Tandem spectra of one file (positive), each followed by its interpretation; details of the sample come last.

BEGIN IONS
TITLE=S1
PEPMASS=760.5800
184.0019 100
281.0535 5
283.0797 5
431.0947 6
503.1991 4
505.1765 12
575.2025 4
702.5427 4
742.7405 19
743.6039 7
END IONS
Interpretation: Ion formula probably C42H83NO8P+. Retention time: 4917 s.

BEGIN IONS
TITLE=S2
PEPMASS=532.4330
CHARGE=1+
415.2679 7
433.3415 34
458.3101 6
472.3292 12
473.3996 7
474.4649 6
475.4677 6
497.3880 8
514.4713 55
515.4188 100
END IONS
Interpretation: Ion formula probably C33H58NO4+. A better scan would help confirm this. Much of the strong signal is not assigned to this ion. Retention time: 4918 s.

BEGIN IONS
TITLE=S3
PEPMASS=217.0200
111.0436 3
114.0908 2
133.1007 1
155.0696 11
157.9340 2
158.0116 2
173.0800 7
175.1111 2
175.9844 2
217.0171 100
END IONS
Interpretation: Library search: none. No confident formula. Retention time: 4922 s.

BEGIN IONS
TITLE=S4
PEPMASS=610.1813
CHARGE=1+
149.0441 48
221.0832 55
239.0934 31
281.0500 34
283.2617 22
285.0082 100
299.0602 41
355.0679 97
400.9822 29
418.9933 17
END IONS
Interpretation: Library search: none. No confident formula. By mass alone: 149.0441 C5H9O5+. Retention time: 4925 s.

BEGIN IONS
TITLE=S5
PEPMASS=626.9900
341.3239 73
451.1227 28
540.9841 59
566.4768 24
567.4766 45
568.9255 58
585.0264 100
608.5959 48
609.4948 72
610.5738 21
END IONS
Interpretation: Likely inorganic or metal-containing ion. A better scan would help confirm this. Confidence 0.77. Retention time: 4933 s.

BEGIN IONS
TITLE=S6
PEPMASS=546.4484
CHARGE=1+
447.3466 100 C28H47O4+
486.4953 5
528.4969 17
529.4064 22
END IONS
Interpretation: Ion formula probably C34H60NO4+. A better scan would help confirm this. Confidence 0.78. Retention time: 4938 s.

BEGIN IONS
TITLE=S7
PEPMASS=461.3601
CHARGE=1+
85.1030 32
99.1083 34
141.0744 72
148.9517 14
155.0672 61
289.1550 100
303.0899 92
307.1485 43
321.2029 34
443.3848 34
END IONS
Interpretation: Composition C29H49O4+; not identified further. A better scan would help confirm this. Much of the strong signal is not assigned to this ion. Retention time: 4939 s.

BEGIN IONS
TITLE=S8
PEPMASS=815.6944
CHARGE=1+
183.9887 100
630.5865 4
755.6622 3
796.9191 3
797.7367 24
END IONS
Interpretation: Composition C47H96N2O6P+; not identified further. A better scan would help confirm this. Retention time: 4940 s.

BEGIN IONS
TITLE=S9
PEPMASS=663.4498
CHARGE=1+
439.2012 15 C26H32O4P+
495.2635 100 C30H40O4P+
551.3257 61 C34H48O4P+
607.3887 15 C38H56O4P+
END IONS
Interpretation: [M+H]+ of C42H63O4P, probably Tris(2,4-di-tert-butylphenyl)phosphate, CC(C)(C)c1ccc(OP(=O)(Oc2ccc(C(C)(C)C)cc2C(C)(C)C)Oc2ccc(C(C)(C)C)cc2C(C)(C)C)c(C(C)(C)C)c1. Likely class: Organic phosphoric acids and derivatives. Confidence 0.80. Retention time: 4943 s.
Candidates for C42H63O4P [M+H]+, with the chance of each: Tris(2,4-di-tert-butylphenyl)phosphate, CC(C)(C)c1ccc(OP(=O)(Oc2ccc(C(C)(C)C)cc2C(C)(C)C)Oc2ccc(C(C)(C)C)cc2C(C)(C)C)c(C(C)(C)C)c1: 0.80; tris(3,5-ditert-butylphenyl) phosphate, CC(C)(C)c1cc(OP(=O)(Oc2cc(C(C)(C)C)cc(C(C)(C)C)c2)Oc2cc(C(C)(C)C)cc(C(C)(C)C)c2)cc(C(C)(C)C)c1: 0.04; none of these: 0.16

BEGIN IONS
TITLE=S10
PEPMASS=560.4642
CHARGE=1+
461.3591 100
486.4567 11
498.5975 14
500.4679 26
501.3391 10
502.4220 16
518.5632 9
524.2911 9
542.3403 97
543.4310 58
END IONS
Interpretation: Ion formula probably C35H62NO4+. A better scan would help confirm this. Retention time: 4946 s.

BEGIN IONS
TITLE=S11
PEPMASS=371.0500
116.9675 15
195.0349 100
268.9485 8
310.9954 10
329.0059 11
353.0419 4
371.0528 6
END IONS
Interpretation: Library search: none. Tentative formulas, best first: C15H16FN2O4S2+ 0.36. Retention time: 4949 s.

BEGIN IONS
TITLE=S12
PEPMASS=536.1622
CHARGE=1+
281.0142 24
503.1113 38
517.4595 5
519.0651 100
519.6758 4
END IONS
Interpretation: Likely siloxane background ion. A better scan would help confirm this. Confidence 0.93. Retention time: 4952 s.

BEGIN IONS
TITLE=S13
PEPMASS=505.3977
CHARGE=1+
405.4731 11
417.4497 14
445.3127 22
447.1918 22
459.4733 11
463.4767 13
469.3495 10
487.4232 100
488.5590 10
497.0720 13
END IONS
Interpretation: Ion formula probably C30H53N2O4+. A better scan would help confirm this. Much of the strong signal is not assigned to this ion. Retention time: 4959 s.

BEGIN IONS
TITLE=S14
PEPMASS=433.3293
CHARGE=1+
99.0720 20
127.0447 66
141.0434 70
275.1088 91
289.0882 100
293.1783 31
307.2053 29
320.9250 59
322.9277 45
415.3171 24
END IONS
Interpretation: Ion formula probably C27H45O4+. A better scan would help confirm this. Much of the strong signal is not assigned to this ion. Retention time: 4960 s.

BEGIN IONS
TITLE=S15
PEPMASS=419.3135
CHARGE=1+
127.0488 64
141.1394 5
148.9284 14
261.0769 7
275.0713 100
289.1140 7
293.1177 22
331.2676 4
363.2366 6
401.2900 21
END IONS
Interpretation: Composition C26H43O4+; not identified further. A better scan would help confirm this. Much of the strong signal is not assigned to this ion. Retention time: 4970 s.

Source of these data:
Species: Mus musculus
Acquired on: LTQ Orbitrap Velos
Time: 4 days
Material: lung
Method: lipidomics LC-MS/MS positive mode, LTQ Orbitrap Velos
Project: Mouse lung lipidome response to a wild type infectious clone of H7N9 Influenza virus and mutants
